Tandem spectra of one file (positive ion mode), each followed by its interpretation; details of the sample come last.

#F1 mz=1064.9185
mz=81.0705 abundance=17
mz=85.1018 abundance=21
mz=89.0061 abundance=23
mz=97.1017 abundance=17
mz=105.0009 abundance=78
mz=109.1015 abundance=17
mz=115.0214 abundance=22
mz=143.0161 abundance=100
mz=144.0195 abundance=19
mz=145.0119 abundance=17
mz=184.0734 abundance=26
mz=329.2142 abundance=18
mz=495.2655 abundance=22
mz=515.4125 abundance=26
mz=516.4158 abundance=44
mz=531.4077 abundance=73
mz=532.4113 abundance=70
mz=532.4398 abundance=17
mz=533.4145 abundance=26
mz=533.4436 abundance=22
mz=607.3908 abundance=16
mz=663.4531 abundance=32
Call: By mass alone: 109.1015 C8H13+, 97.1017 C7H13+, 85.1018 C6H13+, 81.0705 C6H9+. CE 25.

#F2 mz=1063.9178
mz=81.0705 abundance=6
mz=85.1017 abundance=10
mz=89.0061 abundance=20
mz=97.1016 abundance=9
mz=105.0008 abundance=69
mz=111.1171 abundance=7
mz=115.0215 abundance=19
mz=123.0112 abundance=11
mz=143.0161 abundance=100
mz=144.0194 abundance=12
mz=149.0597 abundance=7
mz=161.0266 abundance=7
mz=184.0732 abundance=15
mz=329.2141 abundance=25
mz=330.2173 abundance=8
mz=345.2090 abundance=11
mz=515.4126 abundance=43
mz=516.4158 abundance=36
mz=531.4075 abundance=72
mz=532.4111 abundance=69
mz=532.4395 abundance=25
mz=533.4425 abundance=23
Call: By mass alone: 97.1016 C7H13+, 85.1017 C6H13+, 81.0705 C6H9+. CE 25.

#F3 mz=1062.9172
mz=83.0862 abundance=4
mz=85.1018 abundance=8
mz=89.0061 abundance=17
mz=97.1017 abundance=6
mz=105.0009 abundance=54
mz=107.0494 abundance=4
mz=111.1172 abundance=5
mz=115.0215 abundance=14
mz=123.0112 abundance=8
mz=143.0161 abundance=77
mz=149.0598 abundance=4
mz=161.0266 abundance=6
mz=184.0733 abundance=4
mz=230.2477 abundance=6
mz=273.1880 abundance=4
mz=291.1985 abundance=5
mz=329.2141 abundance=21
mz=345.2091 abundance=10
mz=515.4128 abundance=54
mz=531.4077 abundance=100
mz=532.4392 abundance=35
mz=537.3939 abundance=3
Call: By mass alone: 97.1017 C7H13+, 85.1018 C6H13+. CE 25.

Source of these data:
Species: Mus musculus
Instrument: Thermo Q Exactive Plus Orbitrap
Material: liver
Time: 12 weeks
Dose: 100 mg/kg body weight weekly
Treatment: 50 nm polystyrene nanoplastic
Sample metadata: condition: 50 nm; sample source: Liver
Project: Investigation of Hepatic Lipid Alterations Following and Nanoplastic-Ingestion
Repository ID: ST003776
